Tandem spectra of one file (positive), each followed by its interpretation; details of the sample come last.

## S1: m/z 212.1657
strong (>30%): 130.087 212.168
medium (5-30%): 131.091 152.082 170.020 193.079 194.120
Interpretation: Candidate ion formulas, none certain: C12H22NO2+ (51% of fragment height). Retention 12.6 min.

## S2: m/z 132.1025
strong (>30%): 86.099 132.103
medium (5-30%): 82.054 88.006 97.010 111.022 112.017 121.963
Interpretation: The ion is C6H14NO2+. This scan alone may not settle the call. Retention 12.6 min.

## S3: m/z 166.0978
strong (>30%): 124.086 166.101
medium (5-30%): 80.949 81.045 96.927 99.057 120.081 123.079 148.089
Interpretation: Candidate ion formulas, none certain: C8H12N3O+ (64% of fragment height). The first would be C8H11N3O as [M+H]+. Assuming C8H12N3O+: fragments: 124.086 C6H10N3+, 99.057 C4H7N2O+, 81.045 C4H5N2+. Retention 12.6 min.

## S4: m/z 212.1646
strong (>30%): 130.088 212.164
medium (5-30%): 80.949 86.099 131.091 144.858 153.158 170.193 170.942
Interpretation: Ion formula probably C12H22NO2+. This scan alone may not settle the call. Retention 12.6 min.

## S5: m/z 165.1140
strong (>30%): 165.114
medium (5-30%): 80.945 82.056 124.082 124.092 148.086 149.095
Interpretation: Ion formula probably C8H13N4+. This scan alone may not settle the call. Retention 12.7 min.

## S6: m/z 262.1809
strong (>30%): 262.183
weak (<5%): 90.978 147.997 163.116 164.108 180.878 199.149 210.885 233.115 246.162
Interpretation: Ion formula probably C16H24NO2+. Retention 12.8 min.

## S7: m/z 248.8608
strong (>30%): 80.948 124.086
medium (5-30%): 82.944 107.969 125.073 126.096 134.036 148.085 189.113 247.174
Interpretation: Likely inorganic or metal-containing ion. This scan alone may not settle the call. Retention 12.7 min.

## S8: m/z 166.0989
strong (>30%): 124.088 [C6H10N3+ loss of C2H2O] 166.099 [precursor]
medium (5-30%): 80.948 120.082 123.093 125.086 149.107 151.008
Interpretation: Ion formula probably C8H12N3O+. This scan alone may not settle the call. Retention 12.8 min.

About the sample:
Organism: Mus musculus
Mass spectrometer: Bruker impact HD (Q-TOF)
Study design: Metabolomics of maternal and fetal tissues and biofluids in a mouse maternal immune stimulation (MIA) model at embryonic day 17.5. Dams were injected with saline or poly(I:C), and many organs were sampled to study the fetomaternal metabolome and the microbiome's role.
Preparation in this study: Tissue and biofluid extracts analysed by LC-MS/MS on a Bruker impact HD Q-TOF.
Time: embryonic day 17.5
Data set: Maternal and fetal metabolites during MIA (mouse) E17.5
